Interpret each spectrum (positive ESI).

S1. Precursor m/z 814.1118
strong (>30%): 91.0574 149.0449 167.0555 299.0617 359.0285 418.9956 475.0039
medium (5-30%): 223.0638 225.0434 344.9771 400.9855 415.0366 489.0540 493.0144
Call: Reads as siloxane background ion. RT = 658 s

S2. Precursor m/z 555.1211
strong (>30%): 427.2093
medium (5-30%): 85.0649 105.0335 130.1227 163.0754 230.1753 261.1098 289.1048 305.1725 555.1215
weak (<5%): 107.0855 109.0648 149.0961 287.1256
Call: Low-mass fragments fit 130.1227 C7H16NO+, 85.0649 C5H9O+. RT = 652 s

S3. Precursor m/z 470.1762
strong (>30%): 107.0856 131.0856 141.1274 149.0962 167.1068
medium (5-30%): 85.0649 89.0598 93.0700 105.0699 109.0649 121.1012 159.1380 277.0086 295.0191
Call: Low-mass fragments fit 167.1068 C10H15O2+, 159.1380 C9H19O2+, 149.0962 C10H13O+, 141.1274 C9H17O+, 131.0856 C10H11+, 121.1012 C9H13+, 109.0649 C7H9O+, 107.0856 C8H11+, 105.0699 C8H9+, 93.0700 C7H9+, 89.0598 C4H9O2+, 85.0649 C5H9O+. Formula candidates: C20H28N3O10+, score 0.12. RT = 652 s

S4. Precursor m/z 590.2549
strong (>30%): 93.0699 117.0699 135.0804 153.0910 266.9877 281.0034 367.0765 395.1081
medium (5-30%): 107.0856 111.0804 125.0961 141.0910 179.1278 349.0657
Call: Low-mass fragments fit 153.0910 C9H13O2+, 141.0910 C8H13O2+, 135.0804 C9H11O+, 125.0961 C8H13O+, 117.0699 C9H9+, 111.0804 C7H11O+, 107.0856 C8H11+, 93.0699 C7H9+. RT = 668 s

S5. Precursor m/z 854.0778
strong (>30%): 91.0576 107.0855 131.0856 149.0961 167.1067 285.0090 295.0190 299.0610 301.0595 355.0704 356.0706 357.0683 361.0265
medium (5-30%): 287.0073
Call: Low-mass fragments fit 167.1067 C10H15O2+, 149.0961 C10H13O+, 131.0856 C10H11+, 107.0855 C8H11+. RT = 716 s

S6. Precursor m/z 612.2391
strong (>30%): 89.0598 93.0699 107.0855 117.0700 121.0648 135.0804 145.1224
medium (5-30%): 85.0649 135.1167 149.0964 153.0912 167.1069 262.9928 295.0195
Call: Low-mass fragments fit 167.1069 C10H15O2+, 153.0912 C9H13O2+, 149.0964 C10H13O+, 145.1224 C8H17O2+, 135.1167 C10H15+, 135.0804 C9H11O+, 121.0648 C8H9O+, 117.0700 C9H9+, 107.0855 C8H11+, 93.0699 C7H9+, 89.0598 C4H9O2+, 85.0649 C5H9O+. RT = 671 s

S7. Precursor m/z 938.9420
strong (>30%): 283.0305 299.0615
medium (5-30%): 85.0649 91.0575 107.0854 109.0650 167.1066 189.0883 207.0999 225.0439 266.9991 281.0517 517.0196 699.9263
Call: Reads as siloxane background ion. RT = 719 s

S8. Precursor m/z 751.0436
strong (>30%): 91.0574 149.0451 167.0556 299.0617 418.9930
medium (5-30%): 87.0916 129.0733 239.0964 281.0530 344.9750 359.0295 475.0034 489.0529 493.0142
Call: Low-mass fragments fit 87.0916 C4H11N2+. RT = 708 s

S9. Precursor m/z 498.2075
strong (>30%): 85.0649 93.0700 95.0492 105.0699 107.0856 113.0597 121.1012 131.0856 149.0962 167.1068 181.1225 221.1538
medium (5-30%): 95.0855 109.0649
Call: Low-mass fragments fit 167.1068 C10H15O2+, 149.0962 C10H13O+, 131.0856 C10H11+, 121.1012 C9H13+, 113.0597 C6H9O2+, 109.0649 C7H9O+, 107.0856 C8H11+, 105.0699 C8H9+, 95.0855 C7H11+, 95.0492 C6H7O+, 93.0700 C7H9+, 85.0649 C5H9O+. Formula candidates: C22H32N3O10+, score 0.09. RT = 653 s

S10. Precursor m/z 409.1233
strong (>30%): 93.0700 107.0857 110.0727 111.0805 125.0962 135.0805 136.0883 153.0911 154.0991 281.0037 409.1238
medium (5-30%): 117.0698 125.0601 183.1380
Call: Low-mass fragments fit 153.0911 C9H13O2+, 135.0805 C9H11O+, 125.0962 C8H13O+, 125.0601 C7H9O2+, 117.0698 C9H9+, 111.0805 C7H11O+, 107.0857 C8H11+, 93.0700 C7H9+. Formula candidates: C18H21N2O9+, score 0.09. RT = 717 s

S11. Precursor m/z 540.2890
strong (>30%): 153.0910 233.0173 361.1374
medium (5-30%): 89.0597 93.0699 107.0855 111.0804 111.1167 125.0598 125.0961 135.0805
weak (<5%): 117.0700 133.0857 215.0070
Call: Low-mass fragments fit 153.0910 C9H13O2+, 135.0805 C9H11O+, 125.0961 C8H13O+, 125.0598 C7H9O2+, 111.1167 C8H15+, 111.0804 C7H11O+, 107.0855 C8H11+, 93.0699 C7H9+, 89.0597 C4H9O2+. RT = 706 s

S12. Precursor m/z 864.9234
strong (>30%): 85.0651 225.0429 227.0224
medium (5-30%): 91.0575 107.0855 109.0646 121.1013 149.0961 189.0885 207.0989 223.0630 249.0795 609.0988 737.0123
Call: Low-mass fragments fit 149.0961 C10H13O+, 121.1013 C9H13+, 109.0646 C7H9O+, 107.0855 C8H11+, 85.0651 C5H9O+. RT = 693 s

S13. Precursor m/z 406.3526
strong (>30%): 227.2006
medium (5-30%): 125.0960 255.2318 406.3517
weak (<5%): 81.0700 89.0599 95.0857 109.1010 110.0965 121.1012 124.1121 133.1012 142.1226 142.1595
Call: Best ion formula, uncertain: C22H48NO5+. A better scan would help confirm this. Much of the strong signal is not assigned to this ion. RT = 697 s

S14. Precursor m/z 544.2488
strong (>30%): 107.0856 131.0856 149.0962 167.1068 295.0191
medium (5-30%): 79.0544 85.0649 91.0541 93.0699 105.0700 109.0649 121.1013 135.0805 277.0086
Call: Low-mass fragments fit 167.1068 C10H15O2+, 149.0962 C10H13O+, 135.0805 C9H11O+, 131.0856 C10H11+, 121.1013 C9H13+, 109.0649 C7H9O+, 107.0856 C8H11+, 105.0700 C8H9+, 93.0699 C7H9+, 91.0541 C7H7+, 85.0649 C5H9O+, 79.0544 C6H7+. Formula candidates: C26H43NO7PS+, score 0.12. RT = 664 s

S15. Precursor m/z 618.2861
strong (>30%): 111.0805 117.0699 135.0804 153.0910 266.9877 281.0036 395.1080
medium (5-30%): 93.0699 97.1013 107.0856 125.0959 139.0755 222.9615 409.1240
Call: Low-mass fragments fit 153.0910 C9H13O2+, 139.0755 C8H11O2+, 135.0804 C9H11O+, 125.0959 C8H13O+, 117.0699 C9H9+, 111.0805 C7H11O+, 107.0856 C8H11+, 97.1013 C7H13+, 93.0699 C7H9+. RT = 696 s

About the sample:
Source given for the study: environmental samples
Acquired on: Q Exactive
Study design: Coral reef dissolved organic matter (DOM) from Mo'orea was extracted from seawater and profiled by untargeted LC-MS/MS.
Material: seawater DOM (PPL extract)
Setting: coral reef, Mo'orea
Method: Q Exactive LC-MS/MS, PPL extract
Dataset: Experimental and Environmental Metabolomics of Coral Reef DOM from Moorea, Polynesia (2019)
